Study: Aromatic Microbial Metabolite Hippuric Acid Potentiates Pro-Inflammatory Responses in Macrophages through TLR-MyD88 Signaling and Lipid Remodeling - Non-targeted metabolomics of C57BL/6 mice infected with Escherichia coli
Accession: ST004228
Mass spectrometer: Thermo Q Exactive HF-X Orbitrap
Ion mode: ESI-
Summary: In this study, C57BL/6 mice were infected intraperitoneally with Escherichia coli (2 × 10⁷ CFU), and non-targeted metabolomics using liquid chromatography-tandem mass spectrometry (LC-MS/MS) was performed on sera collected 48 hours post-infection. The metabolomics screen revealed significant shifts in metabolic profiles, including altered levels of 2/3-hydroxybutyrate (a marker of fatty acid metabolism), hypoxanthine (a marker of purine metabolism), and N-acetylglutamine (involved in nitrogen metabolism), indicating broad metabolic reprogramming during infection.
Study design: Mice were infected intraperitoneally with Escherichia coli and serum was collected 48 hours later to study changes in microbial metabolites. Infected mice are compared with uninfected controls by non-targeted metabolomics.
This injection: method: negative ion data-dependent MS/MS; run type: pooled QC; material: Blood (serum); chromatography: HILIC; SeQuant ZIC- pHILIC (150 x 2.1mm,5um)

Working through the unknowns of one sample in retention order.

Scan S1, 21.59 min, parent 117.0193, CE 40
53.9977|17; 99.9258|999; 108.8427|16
Best ion formula, uncertain: C4H5O4-. The spectrum may be mixed.

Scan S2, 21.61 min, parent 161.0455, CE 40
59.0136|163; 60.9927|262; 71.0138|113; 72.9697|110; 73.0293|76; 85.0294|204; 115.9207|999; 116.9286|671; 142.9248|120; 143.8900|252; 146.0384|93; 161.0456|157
Best ion formula, uncertain: C6H9O5-. The spectrum may be mixed.

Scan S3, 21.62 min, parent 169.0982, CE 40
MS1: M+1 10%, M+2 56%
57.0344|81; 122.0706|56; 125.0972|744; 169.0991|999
The ion is C8H13N2O2-.

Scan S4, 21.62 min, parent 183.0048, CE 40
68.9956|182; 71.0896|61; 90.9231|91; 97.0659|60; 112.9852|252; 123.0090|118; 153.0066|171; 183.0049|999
C6H3N2O5-; most likely C6H4N2O5 as [M-H]-. No structure assigned. The spectrum may be mixed.

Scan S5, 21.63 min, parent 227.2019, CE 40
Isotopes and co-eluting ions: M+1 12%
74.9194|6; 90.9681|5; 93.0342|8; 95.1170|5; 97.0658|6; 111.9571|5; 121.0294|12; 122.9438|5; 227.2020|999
C14H27O2-; most likely C14H28O2 as [M-H]-. No structure assigned.

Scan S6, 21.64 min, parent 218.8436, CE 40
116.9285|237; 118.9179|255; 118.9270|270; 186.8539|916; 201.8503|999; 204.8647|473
Reads as inorganic or metal-containing ion. Estimated probability 0.80. The spectrum may be mixed.

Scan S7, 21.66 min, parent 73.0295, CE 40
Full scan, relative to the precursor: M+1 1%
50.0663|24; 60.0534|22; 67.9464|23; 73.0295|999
Best ion formula, uncertain: C3H5O2-.

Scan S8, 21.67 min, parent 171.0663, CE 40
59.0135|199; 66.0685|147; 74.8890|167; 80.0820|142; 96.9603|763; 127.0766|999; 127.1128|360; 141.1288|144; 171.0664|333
The ion is C8H11O4-. The spectrum may be mixed.

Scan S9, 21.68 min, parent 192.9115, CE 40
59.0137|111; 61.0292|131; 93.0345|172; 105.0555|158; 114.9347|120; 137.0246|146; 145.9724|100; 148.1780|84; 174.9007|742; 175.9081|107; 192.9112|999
Reads as inorganic or metal-containing ion. Estimated probability 0.80.

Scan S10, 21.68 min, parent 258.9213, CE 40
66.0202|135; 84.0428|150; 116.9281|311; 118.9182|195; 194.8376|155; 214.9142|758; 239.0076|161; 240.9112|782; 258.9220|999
Reads as inorganic or metal-containing ion. This scan alone may not settle the call. Estimated probability 0.78.

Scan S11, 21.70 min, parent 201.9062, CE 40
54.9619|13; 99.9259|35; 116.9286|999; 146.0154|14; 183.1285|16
Reads as inorganic or metal-containing ion. Estimated probability 0.65.

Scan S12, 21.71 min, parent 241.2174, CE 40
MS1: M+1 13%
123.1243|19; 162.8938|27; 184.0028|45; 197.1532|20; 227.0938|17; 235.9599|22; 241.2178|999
Best ion formula, uncertain: C15H29O2-. This scan alone may not settle the call.

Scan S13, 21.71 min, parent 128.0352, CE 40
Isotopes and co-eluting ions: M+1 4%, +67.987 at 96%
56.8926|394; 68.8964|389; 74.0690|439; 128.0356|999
Best ion formula, uncertain: C5H6NO3-. Much of the strong signal is not assigned to this ion.

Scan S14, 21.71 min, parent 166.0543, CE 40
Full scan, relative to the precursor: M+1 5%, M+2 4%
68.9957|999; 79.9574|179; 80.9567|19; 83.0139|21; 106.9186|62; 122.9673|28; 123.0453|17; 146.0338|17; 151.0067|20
Best ion formula, uncertain: C5H12NO3S-. This scan alone may not settle the call. Much of the strong signal is not assigned to this ion.

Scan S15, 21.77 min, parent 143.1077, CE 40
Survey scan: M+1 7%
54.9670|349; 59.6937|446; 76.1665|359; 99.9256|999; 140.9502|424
The ion is C8H15O2-. Much of the strong signal is not assigned to this ion.

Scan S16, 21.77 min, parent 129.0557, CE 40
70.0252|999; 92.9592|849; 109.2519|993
The ion is C6H9O3-. This scan alone may not settle the call. The spectrum may be mixed.

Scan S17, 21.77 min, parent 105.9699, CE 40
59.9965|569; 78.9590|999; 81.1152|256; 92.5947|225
Best ion formula, uncertain: CHNO3P-. Much of the strong signal is not assigned to this ion. The spectrum may be mixed.

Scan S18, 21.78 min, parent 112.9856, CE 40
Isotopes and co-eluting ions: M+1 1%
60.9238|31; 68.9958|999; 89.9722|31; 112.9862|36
[M-H]- of C2HF3O2, probably Trifluoroacetic acid, O=C(O)C(F)(F)F. Estimated probability 0.76.
Peak assignments: 68.9958 CF3- (loss of CO2) | 112.9862 C2F3O2- (precursor)
Candidates for C2HF3O2 [M-H]-, with the chance of each: Trifluoroacetic acid, O=C(O)C(F)(F)F: 76% | none of these: 24%

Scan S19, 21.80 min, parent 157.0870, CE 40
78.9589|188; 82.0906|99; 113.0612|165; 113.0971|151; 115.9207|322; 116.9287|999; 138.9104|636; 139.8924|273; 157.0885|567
C8H13O3-; most likely C8H14O3 as [M-H]-. No structure assigned. The spectrum may be mixed.
